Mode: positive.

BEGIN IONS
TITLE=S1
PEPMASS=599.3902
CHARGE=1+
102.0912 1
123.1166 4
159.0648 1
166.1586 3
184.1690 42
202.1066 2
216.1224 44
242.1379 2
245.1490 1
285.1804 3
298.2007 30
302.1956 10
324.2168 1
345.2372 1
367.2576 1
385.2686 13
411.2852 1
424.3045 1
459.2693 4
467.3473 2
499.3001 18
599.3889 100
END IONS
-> By mass alone: 166.1586 C11H20N+, 123.1166 C9H15+. Eluted at 9.9 min.

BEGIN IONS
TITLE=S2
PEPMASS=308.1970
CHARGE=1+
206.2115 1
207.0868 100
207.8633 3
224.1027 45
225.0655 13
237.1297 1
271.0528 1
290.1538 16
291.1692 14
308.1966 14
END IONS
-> Composition C16H26N3O3+; not identified further. This scan alone may not settle the call. Some main peaks are unassigned, so the spectrum may be mixed. Eluted at 9.9 min.

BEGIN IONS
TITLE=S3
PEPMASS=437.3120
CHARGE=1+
207.1118 1
210.1846 3
227.2112 2
290.1851 1
308.1962 80 C16H26N3O3+
374.2428 49 C21H32N3O3+ loss of C2H9NO
392.2532 100 C21H34N3O4+ loss of C2H7N
END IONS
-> Tentative composition C23H41N4O4+. Eluted at 10.0 min.

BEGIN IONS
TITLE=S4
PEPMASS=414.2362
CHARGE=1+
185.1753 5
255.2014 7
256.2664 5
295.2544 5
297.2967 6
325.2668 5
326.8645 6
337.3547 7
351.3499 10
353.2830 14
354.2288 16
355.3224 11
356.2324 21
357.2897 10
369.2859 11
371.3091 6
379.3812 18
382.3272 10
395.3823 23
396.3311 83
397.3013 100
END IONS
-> Tentative composition C21H33N3NaO4+. Another ion of the same compound would help confirm this. Eluted at 10.1 min.

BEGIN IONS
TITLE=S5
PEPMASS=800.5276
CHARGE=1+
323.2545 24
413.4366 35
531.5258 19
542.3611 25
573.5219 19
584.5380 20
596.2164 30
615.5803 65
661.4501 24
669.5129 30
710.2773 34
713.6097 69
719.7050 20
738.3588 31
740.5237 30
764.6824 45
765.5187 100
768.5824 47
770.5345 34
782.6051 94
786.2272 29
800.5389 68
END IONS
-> Tentative composition C42H70N7O8+. Another ion of the same compound would help confirm this. Eluted at 10.1 min.

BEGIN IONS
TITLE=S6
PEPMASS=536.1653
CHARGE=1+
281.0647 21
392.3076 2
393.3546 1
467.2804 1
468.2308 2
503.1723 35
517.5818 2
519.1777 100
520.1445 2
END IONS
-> Likely siloxane background ion. This scan alone may not settle the call. Eluted at 10.2 min.

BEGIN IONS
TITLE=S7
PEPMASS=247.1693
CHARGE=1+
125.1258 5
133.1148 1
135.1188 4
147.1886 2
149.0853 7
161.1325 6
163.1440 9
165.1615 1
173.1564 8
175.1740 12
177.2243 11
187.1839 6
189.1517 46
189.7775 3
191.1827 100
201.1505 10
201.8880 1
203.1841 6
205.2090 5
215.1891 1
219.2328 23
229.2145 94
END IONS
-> Composition C16H23O2+; not identified further. This scan alone may not settle the call. Some main peaks are unassigned, so the spectrum may be mixed. Eluted at 10.2 min.

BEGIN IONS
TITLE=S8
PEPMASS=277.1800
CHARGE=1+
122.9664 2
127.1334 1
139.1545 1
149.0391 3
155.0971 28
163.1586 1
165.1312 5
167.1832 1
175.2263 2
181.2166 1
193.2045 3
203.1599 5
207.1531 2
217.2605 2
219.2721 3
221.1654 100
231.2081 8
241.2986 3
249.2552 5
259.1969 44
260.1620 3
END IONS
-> Composition C17H25O3+; not identified further. This scan alone may not settle the call. Some main peaks are unassigned, so the spectrum may be mixed. Eluted at 10.2 min.

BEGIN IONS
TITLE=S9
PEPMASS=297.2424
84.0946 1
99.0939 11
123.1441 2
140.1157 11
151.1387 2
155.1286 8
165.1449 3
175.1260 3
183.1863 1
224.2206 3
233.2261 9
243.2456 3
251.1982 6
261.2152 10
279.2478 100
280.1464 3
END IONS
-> Composition C18H33O3+; not identified further. This scan alone may not settle the call. Some main peaks are unassigned, so the spectrum may be mixed. Eluted at 10.3 min.

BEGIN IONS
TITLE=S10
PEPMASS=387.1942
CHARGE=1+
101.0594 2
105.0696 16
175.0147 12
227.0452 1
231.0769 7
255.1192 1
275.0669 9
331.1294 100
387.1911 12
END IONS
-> Losses from the precursor: C4H8 to 331.1294. By mass alone: 105.0696 C8H9+. Ranked ion formulas (unconfirmed): C19H32O6P+ (score 0.11, explains 96%). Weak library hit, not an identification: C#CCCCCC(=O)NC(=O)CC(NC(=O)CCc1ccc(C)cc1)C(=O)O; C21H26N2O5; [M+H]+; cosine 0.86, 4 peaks. Eluted at 10.4 min.

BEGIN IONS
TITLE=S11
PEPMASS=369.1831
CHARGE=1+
105.0694 3
109.1015 1
119.0488 3
123.0418 1
149.0588 3
175.0148 6
209.0786 2
227.0466 3
231.0767 1
256.1507 1
257.0566 20 C13H9N2O4+
281.1351 1
283.1103 1
295.1505 1
309.1713 1
313.1189 100 C17H17N2O4+ loss of C4H8
327.0768 11
END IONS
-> Tentative composition C21H25N2O4+. Eluted at 10.6 min.

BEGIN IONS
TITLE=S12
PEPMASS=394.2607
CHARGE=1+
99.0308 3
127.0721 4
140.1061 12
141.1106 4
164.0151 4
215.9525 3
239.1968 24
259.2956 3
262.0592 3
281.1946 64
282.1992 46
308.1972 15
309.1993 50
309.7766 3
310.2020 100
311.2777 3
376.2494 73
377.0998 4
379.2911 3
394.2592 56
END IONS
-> Ion C21H34N3O4+, likely [M+H]+ of C21H33N3O4; structure open. The selected precursor is its M+2 isotope peak. Eluted at 10.7 min.

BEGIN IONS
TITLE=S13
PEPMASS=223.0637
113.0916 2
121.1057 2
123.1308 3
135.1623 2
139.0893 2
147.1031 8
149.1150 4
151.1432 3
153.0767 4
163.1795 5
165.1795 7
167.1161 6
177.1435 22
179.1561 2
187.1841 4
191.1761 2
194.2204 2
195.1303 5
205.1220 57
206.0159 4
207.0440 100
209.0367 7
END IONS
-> Likely siloxane background ion. This scan alone may not settle the call. Eluted at 10.8 min.

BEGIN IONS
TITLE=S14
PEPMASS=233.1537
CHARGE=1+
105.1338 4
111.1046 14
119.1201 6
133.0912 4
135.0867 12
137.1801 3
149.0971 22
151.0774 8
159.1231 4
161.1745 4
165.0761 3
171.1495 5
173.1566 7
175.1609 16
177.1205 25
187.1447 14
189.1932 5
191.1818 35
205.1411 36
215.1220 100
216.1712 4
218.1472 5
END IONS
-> Tentative composition C15H21O2+. This scan alone may not settle the call. Some main peaks are unassigned, so the spectrum may be mixed. Eluted at 10.8 min.

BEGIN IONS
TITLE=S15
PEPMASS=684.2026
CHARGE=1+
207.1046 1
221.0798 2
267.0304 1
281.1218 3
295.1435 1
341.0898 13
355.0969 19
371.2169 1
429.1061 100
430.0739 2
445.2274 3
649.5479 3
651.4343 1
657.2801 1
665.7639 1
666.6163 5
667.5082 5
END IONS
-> Likely siloxane background ion. This scan alone may not settle the call. Eluted at 10.9 min.

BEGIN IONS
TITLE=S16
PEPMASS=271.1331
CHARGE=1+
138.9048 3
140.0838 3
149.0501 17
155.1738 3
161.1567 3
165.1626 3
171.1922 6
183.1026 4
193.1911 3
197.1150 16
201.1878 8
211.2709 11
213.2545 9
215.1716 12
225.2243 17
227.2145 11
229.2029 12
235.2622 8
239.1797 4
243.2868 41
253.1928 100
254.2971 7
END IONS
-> Composition C17H19O3+; not identified further. This scan alone may not settle the call. Some main peaks are unassigned, so the spectrum may be mixed. Eluted at 11.0 min.

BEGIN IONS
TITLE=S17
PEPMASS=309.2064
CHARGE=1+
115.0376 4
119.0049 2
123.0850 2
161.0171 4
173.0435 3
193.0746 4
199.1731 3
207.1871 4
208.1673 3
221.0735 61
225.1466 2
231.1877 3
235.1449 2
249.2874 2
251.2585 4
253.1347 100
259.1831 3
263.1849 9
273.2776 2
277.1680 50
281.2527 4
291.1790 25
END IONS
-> Composition C18H29O4+; not identified further. This scan alone may not settle the call. Some main peaks are unassigned, so the spectrum may be mixed. Eluted at 11.1 min.

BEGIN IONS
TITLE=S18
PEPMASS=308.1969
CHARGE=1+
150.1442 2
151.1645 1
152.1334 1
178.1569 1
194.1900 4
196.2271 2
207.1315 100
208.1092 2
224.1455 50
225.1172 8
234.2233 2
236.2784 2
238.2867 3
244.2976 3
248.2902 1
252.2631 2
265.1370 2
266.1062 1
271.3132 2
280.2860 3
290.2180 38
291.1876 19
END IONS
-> Tentative composition C16H26N3O3+. Some main peaks are unassigned, so the spectrum may be mixed. Eluted at 11.1 min.

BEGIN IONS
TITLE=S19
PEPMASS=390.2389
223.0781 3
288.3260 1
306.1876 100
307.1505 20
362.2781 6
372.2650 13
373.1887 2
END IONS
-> Tentative composition C21H32N3O4+. This scan alone may not settle the call. Eluted at 11.1 min.

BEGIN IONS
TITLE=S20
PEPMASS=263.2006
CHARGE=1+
109.1010 4 C8H13+
123.0801 5 C8H11O+
123.1165 12 C9H15+
132.1379 27
135.0800 24 C9H11O+
147.0799 4 C10H11O+
149.0593 5 C9H9O2+
149.0956 12 C10H13O+
151.0749 15 C9H11O2+
163.1111 6 C11H15O+
165.0908 4 C10H13O2+ loss of C7H14
175.1112 25 C12H15O+ loss of C5H12O
179.1062 14 C11H15O2+ loss of C6H12
189.1267 11 C13H17O+ loss of C4H10O
193.1216 7 C12H17O2+ loss of C5H10
207.1376 5 C13H19O2+ loss of C4H8
219.1374 8 C14H19O2+ loss of C3H8
235.1321 34
245.1528 10
245.1892 8 C17H25O+ loss of H2O
245.2253 6
263.1997 100 precursor
END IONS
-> Tentative composition C17H27O2+. Eluted at 11.2 min.

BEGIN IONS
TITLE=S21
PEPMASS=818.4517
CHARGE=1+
93.0663 2
97.8651 2
101.0594 17 C5H9O2+
106.8962 2
111.0437 74 C6H7O2+
125.0665 2
129.0542 67 C6H9O3+
144.8859 2
147.0649 7 C6H11O4+
175.0751 3
183.1008 50 C10H15O3+
201.1113 100 C10H17O4+
219.8069 2
221.0809 3
255.1581 20 C14H23O4+
293.1410 3
311.1474 2
329.1545 3
397.4623 2
401.2143 6 C20H33O8+
424.5197 2
670.3911 2
END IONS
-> [M+NH4]+ of C40H64O16; best candidate, uncertain: O=C1CCCCC(=O)OCCCCOC(=O)CCCCC(=O)OCCCCOC(=O)CCCCC(=O)OCCCCOC(=O)CCCCC(=O)OCCCCO1. Eluted at 11.2 min.
Possible structures for C40H64O16 [M+NH4]+ (probability): O=C1CCCCC(=O)OCCCCOC(=O)CCCCC(=O)OCCCCOC(=O)CCCCC(=O)OCCCCOC(=O)CCCCC(=O)OCCCCO1, p=0.60 | none of these, p=0.40

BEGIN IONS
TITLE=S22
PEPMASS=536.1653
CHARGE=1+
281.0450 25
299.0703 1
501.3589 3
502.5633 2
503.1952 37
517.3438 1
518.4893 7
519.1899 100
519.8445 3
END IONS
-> Likely siloxane background ion. This scan alone may not settle the call. Eluted at 11.3 min.

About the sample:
Organism: Homo sapiens
Instrument: LTQ Orbitrap Velos
Sample: method: lipidomics LC-MS/MS, HSST3 column, positive mode; material: primary lung fibroblasts; treatment: icMERS-CoV infection; time: 48 h
Data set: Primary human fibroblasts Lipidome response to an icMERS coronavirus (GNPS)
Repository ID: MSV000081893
